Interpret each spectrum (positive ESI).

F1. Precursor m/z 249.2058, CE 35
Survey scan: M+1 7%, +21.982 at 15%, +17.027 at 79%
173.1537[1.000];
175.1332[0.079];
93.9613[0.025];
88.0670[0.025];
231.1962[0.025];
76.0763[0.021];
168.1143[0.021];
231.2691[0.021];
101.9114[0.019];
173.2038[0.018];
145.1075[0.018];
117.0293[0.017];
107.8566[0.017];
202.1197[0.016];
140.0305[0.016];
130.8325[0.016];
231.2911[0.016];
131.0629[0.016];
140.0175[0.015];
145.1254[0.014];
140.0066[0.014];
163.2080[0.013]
Tentative composition C13H29O4+. This scan alone may not settle the call. (p = 0.70). Eluted at 5078 s.
Fragment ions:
173.1537 C10H21O2+
175.1332 C9H19O3+

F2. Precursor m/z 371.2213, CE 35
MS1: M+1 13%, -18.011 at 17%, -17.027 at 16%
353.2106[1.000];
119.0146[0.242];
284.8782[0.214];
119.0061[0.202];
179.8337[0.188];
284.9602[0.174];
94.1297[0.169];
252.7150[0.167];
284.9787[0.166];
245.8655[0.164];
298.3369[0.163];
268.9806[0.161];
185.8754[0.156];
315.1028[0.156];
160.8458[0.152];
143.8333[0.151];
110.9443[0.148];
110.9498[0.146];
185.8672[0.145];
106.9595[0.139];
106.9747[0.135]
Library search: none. Candidate ion formulas, none certain: C23H31O4+ 0.33. Losses from the precursor: H2O to 353.2106. Eluted at 5114 s.

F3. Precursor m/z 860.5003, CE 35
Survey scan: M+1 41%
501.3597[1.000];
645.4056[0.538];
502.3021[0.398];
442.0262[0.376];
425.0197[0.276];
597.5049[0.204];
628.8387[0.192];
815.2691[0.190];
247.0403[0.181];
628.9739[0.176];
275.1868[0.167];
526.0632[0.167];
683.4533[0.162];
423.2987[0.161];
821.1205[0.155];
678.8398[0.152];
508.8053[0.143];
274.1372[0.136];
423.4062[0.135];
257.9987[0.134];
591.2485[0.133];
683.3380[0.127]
Tentative composition C43H74NO16+. Eluted at 5122 s.

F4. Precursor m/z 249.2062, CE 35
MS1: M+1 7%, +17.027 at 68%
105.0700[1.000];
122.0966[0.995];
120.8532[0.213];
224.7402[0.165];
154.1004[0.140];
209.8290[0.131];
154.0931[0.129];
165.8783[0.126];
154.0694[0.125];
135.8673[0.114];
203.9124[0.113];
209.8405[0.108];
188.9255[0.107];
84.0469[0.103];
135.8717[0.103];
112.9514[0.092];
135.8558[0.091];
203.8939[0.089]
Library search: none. No formula scored well. Eluted at 5132 s.

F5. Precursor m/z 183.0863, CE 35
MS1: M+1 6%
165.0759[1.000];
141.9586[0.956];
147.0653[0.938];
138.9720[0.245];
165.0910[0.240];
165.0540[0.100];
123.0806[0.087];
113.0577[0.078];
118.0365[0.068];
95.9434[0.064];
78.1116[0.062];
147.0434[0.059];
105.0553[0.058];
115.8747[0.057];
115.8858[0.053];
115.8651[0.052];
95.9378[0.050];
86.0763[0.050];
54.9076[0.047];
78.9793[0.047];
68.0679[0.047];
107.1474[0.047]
[M+H]+ of C6H14O6; probably Mannitol, OCC(O)C(O)C(O)C(O)CO or a near isomer. (p = 0.80). Eluted at 5140 s.
Ranked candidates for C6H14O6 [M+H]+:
80% Mannitol, OCC(O)C(O)C(O)C(O)CO
20% none of these
Fragment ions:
105.0553 C4H9O3+
147.0653 C6H11O4+
165.0759 C6H13O5+

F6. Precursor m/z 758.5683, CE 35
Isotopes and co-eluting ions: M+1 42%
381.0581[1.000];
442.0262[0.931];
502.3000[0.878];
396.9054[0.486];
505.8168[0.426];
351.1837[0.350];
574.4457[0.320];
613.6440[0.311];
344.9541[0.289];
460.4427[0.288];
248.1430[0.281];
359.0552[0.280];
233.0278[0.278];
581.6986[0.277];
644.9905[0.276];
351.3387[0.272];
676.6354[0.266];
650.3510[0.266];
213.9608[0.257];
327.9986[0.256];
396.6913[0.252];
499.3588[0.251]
Tentative composition C42H81NO8P+. Some main peaks are unassigned, so the spectrum may be mixed. Eluted at 5154 s.

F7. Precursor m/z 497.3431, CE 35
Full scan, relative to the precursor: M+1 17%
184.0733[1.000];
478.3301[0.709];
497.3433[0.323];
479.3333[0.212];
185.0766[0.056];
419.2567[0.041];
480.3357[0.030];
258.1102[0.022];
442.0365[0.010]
Tentative composition C24H51NO7P+. The selected precursor is its M+1 isotope peak. (p = 0.87). Eluted at 5215 s.

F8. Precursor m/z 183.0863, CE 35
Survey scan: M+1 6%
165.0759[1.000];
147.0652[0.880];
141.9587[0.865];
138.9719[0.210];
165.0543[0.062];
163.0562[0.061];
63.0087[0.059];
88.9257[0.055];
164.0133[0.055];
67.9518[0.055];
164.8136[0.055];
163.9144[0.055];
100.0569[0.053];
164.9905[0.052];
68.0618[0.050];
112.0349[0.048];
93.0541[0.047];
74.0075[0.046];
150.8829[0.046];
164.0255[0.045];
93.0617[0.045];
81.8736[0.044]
[M+H]+ of C6H14O6; probably Mannitol, OCC(O)C(O)C(O)C(O)CO or a near isomer. (p = 0.78). Eluted at 5218 s.
Ranked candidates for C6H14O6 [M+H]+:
78% Mannitol, OCC(O)C(O)C(O)C(O)CO
22% none of these
Fragment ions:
93.0541 C3H9O3+
147.0652 C6H11O4+
165.0759 C6H13O5+

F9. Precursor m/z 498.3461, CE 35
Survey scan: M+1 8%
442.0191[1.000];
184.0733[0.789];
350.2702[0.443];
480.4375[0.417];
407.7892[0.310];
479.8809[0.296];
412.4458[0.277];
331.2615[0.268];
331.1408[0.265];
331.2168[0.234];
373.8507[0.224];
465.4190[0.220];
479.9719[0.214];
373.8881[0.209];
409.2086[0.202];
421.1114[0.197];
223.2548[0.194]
Tentative composition C24H51NO7P+. The selected precursor is its M+2 isotope peak. Eluted at 5226 s.

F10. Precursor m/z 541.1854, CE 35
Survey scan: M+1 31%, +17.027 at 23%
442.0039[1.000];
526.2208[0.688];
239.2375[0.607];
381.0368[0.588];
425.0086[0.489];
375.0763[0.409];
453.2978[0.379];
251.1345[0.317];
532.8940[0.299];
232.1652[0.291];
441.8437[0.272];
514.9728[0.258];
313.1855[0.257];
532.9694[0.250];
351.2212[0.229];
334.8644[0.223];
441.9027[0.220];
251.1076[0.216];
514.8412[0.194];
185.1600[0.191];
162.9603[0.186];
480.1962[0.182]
Tentative composition C32H29O8+. This ion alone may not settle the call. Some main peaks are unassigned, so the spectrum may be mixed. Eluted at 5247 s.

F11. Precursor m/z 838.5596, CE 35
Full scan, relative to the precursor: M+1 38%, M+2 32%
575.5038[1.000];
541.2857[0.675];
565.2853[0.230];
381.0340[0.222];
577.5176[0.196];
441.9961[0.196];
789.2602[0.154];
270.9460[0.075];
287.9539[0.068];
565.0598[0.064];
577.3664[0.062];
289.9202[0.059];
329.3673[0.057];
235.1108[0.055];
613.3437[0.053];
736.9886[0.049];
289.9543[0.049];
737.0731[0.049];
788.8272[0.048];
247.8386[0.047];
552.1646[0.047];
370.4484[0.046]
Tentative composition C46H81NO10P+. Eluted at 5254 s.

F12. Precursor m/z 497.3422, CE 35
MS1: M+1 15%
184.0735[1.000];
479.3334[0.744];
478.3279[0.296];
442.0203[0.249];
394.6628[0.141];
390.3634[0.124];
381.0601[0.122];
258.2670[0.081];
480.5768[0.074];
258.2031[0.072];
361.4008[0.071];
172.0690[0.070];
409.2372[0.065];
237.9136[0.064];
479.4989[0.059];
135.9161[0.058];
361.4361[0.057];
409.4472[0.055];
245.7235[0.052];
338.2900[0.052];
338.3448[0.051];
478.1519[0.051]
Tentative composition C24H51NO7P+. The selected precursor is its M+1 isotope peak. (p = 0.81). Eluted at 5272 s.

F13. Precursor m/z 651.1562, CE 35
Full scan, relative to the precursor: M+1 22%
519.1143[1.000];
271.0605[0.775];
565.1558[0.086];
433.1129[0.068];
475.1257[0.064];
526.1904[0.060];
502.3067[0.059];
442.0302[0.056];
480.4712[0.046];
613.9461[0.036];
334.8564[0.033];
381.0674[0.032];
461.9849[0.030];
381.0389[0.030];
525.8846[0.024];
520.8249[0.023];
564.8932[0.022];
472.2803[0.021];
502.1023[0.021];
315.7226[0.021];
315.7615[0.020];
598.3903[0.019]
C29H31O17+; most likely C29H30O17 as [M+H]+. No structure assigned. (p = 0.71). Eluted at 5312 s.
Fragment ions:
271.0605 C15H11O5+
433.1129 C21H21O10+
475.1257 C23H23O11+
519.1143 C24H23O13+
565.1558 C26H29O14+

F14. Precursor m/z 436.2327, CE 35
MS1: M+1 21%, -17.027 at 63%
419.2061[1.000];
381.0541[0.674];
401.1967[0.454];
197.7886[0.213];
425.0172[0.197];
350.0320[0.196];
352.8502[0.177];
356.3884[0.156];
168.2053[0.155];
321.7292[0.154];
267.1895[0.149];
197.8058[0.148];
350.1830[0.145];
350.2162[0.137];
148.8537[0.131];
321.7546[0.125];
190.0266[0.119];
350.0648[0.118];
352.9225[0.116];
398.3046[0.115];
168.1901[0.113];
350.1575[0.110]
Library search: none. No formula scored well. Losses from the precursor: NH3 to 419.2061, H2O + NH3 to 401.1967. Eluted at 5316 s.

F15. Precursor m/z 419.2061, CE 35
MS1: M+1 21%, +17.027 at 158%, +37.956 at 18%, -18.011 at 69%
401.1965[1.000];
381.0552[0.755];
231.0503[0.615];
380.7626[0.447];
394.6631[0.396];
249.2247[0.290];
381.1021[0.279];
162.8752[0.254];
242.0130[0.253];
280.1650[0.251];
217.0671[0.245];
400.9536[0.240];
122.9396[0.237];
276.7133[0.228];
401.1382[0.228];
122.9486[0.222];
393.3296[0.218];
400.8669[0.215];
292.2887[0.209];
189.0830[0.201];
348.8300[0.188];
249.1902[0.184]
Tentative composition C23H31O7+. Some main peaks are unassigned, so the spectrum may be mixed. Eluted at 5323 s.

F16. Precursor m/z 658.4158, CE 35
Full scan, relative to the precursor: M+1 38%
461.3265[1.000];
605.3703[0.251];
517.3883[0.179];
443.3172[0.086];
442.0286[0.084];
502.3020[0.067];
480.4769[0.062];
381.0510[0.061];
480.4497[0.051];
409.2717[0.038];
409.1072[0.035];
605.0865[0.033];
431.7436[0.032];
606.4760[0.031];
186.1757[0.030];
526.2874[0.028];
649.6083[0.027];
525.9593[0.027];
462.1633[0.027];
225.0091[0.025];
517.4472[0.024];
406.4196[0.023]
Tentative composition C34H60NO11+. (p = 0.59). Eluted at 5360 s.
Fragment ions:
461.3265 C28H45O5+
502.3020 C25H44NO9+
517.3883 C32H53O5+
605.3703 C34H53O9+

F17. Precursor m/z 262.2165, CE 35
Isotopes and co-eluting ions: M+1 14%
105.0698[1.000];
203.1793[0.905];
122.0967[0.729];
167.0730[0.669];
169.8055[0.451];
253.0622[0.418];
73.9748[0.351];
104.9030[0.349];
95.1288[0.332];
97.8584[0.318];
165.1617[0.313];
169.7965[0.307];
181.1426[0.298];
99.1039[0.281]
Tentative composition C17H28NO+. Some main peaks are unassigned, so the spectrum may be mixed. Eluted at 5400 s.

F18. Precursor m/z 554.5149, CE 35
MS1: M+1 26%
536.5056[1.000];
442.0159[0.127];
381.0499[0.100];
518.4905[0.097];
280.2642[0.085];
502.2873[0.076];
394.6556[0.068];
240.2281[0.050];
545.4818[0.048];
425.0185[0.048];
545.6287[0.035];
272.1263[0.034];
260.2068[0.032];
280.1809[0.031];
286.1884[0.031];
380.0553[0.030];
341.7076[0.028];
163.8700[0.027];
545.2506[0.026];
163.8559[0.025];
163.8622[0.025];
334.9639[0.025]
Probably Cer 34:1;O3, C34H67NO4, as [M+H]+. (p = 0.74). Eluted at 5418 s.
Fragment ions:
280.2642 C18H34NO+
536.5056 C34H66NO3+

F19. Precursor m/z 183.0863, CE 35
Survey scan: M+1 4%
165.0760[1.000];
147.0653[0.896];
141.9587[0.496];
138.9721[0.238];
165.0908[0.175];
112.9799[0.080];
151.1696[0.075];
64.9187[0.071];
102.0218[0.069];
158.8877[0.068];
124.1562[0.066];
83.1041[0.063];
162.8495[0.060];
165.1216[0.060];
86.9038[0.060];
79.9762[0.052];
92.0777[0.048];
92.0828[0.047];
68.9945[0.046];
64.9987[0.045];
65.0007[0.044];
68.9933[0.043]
[M+H]+ of C6H14O6; probably Mannitol, OCC(O)C(O)C(O)C(O)CO or a near isomer. (p = 0.78). Eluted at 5426 s.
Ranked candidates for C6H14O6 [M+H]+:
78% Mannitol, OCC(O)C(O)C(O)C(O)CO
22% none of these
Fragment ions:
147.0653 C6H11O4+
165.0760 C6H13O5+

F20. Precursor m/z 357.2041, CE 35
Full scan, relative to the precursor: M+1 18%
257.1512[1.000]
Tentative composition C20H30NaO4+. This ion alone may not settle the call. (p = 0.69). Eluted at 5465 s.
Fragment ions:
257.1512 C15H22NaO2+

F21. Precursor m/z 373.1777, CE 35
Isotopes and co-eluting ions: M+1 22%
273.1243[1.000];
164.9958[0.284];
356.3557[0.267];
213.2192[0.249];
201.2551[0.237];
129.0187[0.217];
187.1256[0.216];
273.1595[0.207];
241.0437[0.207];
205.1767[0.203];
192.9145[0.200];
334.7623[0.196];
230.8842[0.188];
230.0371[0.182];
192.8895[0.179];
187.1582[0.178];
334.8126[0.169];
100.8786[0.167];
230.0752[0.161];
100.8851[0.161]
Tentative composition C20H30KO4+. This ion alone may not settle the call. Some main peaks are unassigned, so the spectrum may be mixed. Eluted at 5468 s.

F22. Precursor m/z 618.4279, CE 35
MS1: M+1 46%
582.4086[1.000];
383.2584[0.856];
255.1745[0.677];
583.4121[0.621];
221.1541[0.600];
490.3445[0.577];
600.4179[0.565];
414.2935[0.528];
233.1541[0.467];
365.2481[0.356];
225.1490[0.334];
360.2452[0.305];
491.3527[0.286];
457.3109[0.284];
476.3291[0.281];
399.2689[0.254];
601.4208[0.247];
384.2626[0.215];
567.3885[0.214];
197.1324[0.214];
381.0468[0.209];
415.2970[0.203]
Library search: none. No formula scored well. Losses from the precursor: H2O to 600.4179, 2 H2O to 582.4086. Eluted at 5505 s.

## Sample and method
Listed for the study as a whole: Petroselinum crispum, blank sample
Acquired on: LTQ-FT (Thermo Fisher Scientific)
Run details: treatment: greenhouse grown, 34S labeled; tissue: shoot; organism: Petroselinum crispum; cultivar: Paramount
Title: LC-MS analysis of parsley
Accession: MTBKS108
